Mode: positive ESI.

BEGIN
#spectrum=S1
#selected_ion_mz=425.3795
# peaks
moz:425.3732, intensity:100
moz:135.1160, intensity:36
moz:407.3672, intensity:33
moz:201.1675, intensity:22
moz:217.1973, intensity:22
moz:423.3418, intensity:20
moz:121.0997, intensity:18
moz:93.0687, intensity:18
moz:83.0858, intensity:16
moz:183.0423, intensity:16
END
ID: Losses from the precursor: H2O to 407.3672. Fragments with one fitting formula: 135.1160 C10H15+, 83.0858 C6H11+. Elutes at 11.0 min.

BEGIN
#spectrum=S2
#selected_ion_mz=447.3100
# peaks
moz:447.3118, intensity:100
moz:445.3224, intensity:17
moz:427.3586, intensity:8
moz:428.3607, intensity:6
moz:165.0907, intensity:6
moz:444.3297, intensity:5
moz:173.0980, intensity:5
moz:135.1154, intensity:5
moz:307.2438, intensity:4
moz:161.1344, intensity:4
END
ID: Tentative composition C27H43O5+. This scan alone may not settle the call. Elutes at 10.9 min.

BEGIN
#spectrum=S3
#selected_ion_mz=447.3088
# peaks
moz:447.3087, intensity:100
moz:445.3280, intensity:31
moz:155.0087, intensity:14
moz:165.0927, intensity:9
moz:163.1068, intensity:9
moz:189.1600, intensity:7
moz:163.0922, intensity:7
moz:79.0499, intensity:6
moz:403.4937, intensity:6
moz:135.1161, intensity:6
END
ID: Fragments with one fitting formula: 163.1068 C6H15N2O3+, 135.1161 C10H15+. Elutes at 11.0 min.

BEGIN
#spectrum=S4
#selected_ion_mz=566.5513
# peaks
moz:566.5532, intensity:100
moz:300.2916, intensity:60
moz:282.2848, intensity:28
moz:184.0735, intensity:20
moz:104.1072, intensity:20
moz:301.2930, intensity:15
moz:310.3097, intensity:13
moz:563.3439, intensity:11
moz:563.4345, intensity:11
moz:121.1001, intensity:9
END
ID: Fragments with one fitting formula: 104.1072 C5H14NO+. Elutes at 11.0 min.

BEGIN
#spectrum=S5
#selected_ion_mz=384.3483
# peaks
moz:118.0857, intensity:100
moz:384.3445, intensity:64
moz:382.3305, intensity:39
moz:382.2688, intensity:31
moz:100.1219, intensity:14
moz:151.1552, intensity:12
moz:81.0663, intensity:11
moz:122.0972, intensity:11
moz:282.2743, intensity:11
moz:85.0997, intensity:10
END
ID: Tentatively N-Stearoyl valine, CCCCCCCCCCCCCCCCCC(=O)NC(C(=O)O)C(C)C or a related isomer (C23H45NO3, [M+H]+). Elutes at 11.0 min.

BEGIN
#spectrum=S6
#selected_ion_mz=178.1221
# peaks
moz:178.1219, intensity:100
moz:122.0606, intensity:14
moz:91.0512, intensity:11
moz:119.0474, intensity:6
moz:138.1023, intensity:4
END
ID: The ion is C11H16NO+. This scan alone may not settle the call. Elutes at 10.9 min.

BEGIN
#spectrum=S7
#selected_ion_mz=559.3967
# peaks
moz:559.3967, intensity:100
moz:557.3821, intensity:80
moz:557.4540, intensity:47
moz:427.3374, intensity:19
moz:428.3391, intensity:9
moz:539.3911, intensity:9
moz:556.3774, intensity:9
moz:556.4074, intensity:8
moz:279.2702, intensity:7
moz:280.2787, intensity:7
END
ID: Tentative composition C32H56NaO6+. Elutes at 11.0 min.

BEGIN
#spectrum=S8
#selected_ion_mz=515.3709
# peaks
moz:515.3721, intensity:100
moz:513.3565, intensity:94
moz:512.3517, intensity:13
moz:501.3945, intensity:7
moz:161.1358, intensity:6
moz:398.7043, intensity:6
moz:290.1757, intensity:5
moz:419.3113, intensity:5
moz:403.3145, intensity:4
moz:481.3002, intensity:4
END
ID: Tentative composition C30H52NaO5+. This scan alone may not settle the call. Elutes at 11.0 min.

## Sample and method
Sample origin: Mus musculus
Mass spectrometer: maXis
Preparation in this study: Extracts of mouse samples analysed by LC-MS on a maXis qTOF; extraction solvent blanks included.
Run details: genotype: Iga knockout; model: MUP-uPA
Project: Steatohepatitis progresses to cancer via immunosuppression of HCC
